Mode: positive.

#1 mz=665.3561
(97.0651,1.000) [C6H9O+] (131.0703,0.263) [C6H11O3+] (113.0598,0.242) [C6H9O2+] (369.2062,0.179) [C23H29O4+] (69.0341,0.076) [C4H5O+] (387.2162,0.072) [C23H31O5+] (95.0494,0.070) [C6H7O+] (203.1791,0.039) (304.3645,0.037) (605.3508,0.031)
Result: Ion formula probably C35H53O12+. Retention 830 s.

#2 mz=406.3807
(406.3789,1.000) [C25H48N3O+ precursor] (389.3523,0.268) [C25H45N2O+ (NH3 lost)] (318.2789,0.236) [C21H36NO+ (C4H12N2 lost)] (335.3054,0.056) [C21H39N2O+ (C4H9N lost)] (72.0814,0.056) [C4H10N+] (332.2942,0.055) [C22H38NO+ (C3H10N2 lost)] (370.2090,0.055) (217.8750,0.046) (216.0964,0.042) (217.8691,0.034) (325.2551,0.022) (332.2667,0.017) (349.3208,0.016) [C22H41N2O+ (C3H7N lost)] (388.3029,0.015) (112.1122,0.013) [C7H14N+] (217.8816,0.013) (216.0760,0.013) (216.0840,0.011)
Result: A weak lead: FA 18:3 amide of spermidine, C25H47N3O, [M+H]+. Retention 831 s.

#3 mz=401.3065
(401.3046,1.000) [C26H41O3+ precursor] (383.2942,0.313) [C26H39O2+ (H2O lost)] (210.1487,0.294) (216.1448,0.259) (242.1751,0.153) (369.2384,0.135) (95.0860,0.130) [C7H11+] (81.0705,0.126) [C6H9+] (337.2115,0.109) (191.1065,0.104) [C12H15O2+] (173.0959,0.099) [C12H13O+] (216.1378,0.098) (123.1169,0.085) [C9H15+] (109.1014,0.075) [C8H13+] (149.1325,0.071) [C11H17+] (121.1013,0.067) [C9H13+] (175.1116,0.066) [C12H15O+] (145.1010,0.065) [C11H13+]
Result: Ion formula probably C26H41O3+. Retention 831 s.
Possible structures for C26H40O3 [M+H]+ (probability): Inecalcitol, CC(CC#CC(C)(C)O)C1CCC2C(=CC=C3CC(O)CC(O)C3)CCCC21C 0.38; CC(CCC(=O)O)C1CCC2C3CC=C4C(C)(C)C(=O)CCC4(C)C3CCC12C 0.03; CC(CCC(=O)O)C1CCC2C3=CC=C4C(C)(C)C(O)CCC4(C)C3CCC21C 0.03; none of these 0.56

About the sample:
Sample origin: Euploea core
Acquired on: Q Exactive
Study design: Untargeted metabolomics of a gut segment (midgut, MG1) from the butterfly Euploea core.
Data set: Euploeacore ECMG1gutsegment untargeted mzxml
Tags: euploea core
Repository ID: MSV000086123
